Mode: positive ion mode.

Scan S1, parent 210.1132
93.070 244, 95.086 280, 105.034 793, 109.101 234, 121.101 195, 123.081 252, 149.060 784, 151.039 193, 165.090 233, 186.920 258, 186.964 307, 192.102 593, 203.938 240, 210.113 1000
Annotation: [M+H]+ of C11H15NO3; a weak lead is N,N-bis(2-hydroxyethyl)benzamide, O=C(c1ccccc1)N(CCO)CCO or something close to it. Elutes at 0.8 min.
Candidates for C11H15NO3 [M+H]+, with the chance of each: N,N-bis(2-hydroxyethyl)benzamide, O=C(c1ccccc1)N(CCO)CCO (35%); something else (65%)
Peak formulas, by exact mass: m/z 93.070 C7H9+ (loss of C4H7NO3); m/z 95.086 C7H11+ (loss of C4H5NO3); m/z 105.034 C7H5O+ (loss of C4H11NO2); m/z 109.101 C8H13+ (loss of C3H3NO3); m/z 121.101 C9H13+ (loss of C2H3NO3); m/z 123.081 C8H11O+ (loss of C3H5NO2); m/z 149.060 C9H9O2+ (loss of C2H7NO); m/z 151.039 C8H7O3+ (loss of C3H9N); m/z 165.090 C10H13O2+ (loss of CH3NO); m/z 192.102 C11H14NO2+ (loss of H2O); m/z 210.113 C11H16NO3+ (precursor)

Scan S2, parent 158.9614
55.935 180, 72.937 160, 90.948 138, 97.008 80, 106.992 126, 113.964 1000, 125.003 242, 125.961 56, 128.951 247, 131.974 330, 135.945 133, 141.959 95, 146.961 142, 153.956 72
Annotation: Likely inorganic or metal-containing ion. Elutes at 0.8 min.

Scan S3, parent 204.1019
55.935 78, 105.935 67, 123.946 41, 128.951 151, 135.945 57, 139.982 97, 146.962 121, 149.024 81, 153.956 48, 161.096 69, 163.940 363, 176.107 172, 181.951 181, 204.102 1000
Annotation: Likely inorganic or metal-containing ion. Elutes at 0.9 min.

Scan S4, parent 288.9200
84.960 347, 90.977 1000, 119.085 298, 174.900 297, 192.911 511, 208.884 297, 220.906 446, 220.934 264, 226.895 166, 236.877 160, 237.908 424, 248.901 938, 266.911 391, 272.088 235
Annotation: Likely inorganic or metal-containing ion. Elutes at 0.8 min.

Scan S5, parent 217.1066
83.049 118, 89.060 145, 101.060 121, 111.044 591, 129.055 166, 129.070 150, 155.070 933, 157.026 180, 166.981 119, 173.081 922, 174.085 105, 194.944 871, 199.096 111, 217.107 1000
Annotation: [M+H]+ of C10H16O5; a weak lead is Lactone G (AA-DEG), O=C1CCCCC(=O)OCCOCCO1 or something close to it. Elutes at 0.8 min.
Candidates for C10H16O5 [M+H]+, with the chance of each: Lactone G (AA-DEG), O=C1CCCCC(=O)OCCOCCO1 (37%); something else (63%)
Peak formulas, by exact mass: m/z 83.049 C5H7O+ (loss of C5H10O4); m/z 89.060 C4H9O2+ (loss of C6H8O3); m/z 101.060 C5H9O2+ (loss of C5H8O3); m/z 111.044 C6H7O2+ (loss of C4H10O3); m/z 129.055 C6H9O3+ (loss of C4H8O2); m/z 155.070 C8H11O3+ (loss of C2H6O2); m/z 173.081 C8H13O4+ (loss of C2H4O); m/z 199.096 C10H15O4+ (loss of H2O); m/z 217.107 C10H17O5+ (precursor)

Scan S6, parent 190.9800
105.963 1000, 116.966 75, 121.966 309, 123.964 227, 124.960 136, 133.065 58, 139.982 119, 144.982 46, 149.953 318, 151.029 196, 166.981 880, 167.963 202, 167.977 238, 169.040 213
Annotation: Likely inorganic or metal-containing ion. Elutes at 0.9 min.

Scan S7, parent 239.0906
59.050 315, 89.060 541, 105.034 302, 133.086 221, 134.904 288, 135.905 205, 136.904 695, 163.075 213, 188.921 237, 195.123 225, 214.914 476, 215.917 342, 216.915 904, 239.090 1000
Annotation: Tentative composition C10H16NaO5+. This ion alone may not settle the call. Much of the strong signal is not assigned to this ion. Elutes at 0.8 min.

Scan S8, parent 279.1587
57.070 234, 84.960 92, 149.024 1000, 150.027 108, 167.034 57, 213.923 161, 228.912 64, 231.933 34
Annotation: Likely formula C16H22O4 ([M+H]+, ion C16H23O4+). Likely class: Benzene and substituted derivatives. A better scan would help confirm this. Elutes at 0.8 min.
Candidates for C16H22O4 [M+H]+, with the chance of each: Octyl hydrogen phthalate, CCCCCCCCOC(=O)c1ccccc1C(=O)O (9%); Diisobutyl phthalate, CC(C)COC(=O)c1ccccc1C(=O)OCC(C)C (7%); Dibutyl phthalate, CCCCOC(=O)c1ccccc1C(=O)OCCCC (4%); something else (80%)
Peak formulas, by exact mass: m/z 57.070 C4H9+; m/z 149.024 C8H5O3+ (loss of C8H18O); m/z 167.034 C8H7O4+ (loss of C8H16)

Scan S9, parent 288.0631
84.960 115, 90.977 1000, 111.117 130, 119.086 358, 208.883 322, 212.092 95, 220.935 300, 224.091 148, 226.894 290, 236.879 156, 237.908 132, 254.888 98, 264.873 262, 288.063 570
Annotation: Tentative composition C13H15KNO4+. This ion alone may not settle the call. Much of the strong signal is not assigned to this ion. Elutes at 0.9 min.

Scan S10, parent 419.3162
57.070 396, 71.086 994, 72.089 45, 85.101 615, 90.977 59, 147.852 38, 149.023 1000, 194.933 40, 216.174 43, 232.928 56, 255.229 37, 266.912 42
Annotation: Likely formula C26H42O4 ([M+H]+, ion C26H43O4+). Likely class: Benzene and substituted derivatives. Elutes at 0.7 min.
Candidates for C26H42O4 [M+H]+, with the chance of each: Diisononyl phthalate, CC(C)CCCCCCOC(=O)c1ccccc1C(=O)OCCCCCCC(C)C (30%); Bis(3,5,5-trimethylhexyl) phthalate, CC(CCOC(=O)c1ccccc1C(=O)OCCC(C)CC(C)(C)C)CC(C)(C)C (5%); bis(2,4-dimethylheptyl) benzene-1,2-dicarboxylate, CCCC(C)CC(C)COC(=O)c1ccccc1C(=O)OCC(C)CC(C)CCC (3%); something else (62%)
Peak formulas, by exact mass: m/z 57.070 C4H9+; m/z 71.086 C5H11+; m/z 85.101 C6H13+; m/z 149.023 C8H5O3+

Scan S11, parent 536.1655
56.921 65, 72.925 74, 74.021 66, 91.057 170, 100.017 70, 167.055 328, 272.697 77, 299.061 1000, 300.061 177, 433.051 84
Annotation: Likely siloxane background ion. Elutes at 0.8 min.

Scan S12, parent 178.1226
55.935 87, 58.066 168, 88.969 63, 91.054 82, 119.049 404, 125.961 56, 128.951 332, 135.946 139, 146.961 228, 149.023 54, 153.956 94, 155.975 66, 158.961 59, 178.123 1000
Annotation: [M]+ of C11H16NO; a weak lead is trimethyl(phenacyl)azanium, C[N+](C)(C)CC(=O)c1ccccc1 or something close to it. Elutes at 0.8 min.

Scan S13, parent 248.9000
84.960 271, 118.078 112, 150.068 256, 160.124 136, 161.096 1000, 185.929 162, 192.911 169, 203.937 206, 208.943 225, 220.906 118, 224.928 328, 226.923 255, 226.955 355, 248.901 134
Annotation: Likely inorganic or metal-containing ion. Elutes at 0.7 min.

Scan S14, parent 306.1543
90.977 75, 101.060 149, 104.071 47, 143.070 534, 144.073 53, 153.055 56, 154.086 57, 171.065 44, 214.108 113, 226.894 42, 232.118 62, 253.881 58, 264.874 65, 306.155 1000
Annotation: Small ions: 104.071 C4H10NO2+. Ranked ion formulas (unconfirmed): C13H24NO7+ (66% of fragment height). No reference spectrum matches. Elutes at 0.8 min.

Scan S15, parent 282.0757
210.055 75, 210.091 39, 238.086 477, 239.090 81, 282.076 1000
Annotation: Likely formula C16H11NO4 ([M+H]+, ion C16H12NO4+). Elutes at 0.7 min.
Peak formulas, by exact mass: m/z 210.055 C13H8NO2+ (loss of C3H4O2); m/z 210.091 C14H12NO+ (loss of C2O3); m/z 238.086 C15H12NO2+ (loss of CO2); m/z 282.076 C16H12NO4+ (precursor)

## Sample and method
Mass spectrometer: Q Exactive
This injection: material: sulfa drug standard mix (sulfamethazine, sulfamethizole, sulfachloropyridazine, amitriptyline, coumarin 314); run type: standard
Project: ONR RatStudy
Keywords: Sleep Deprivation
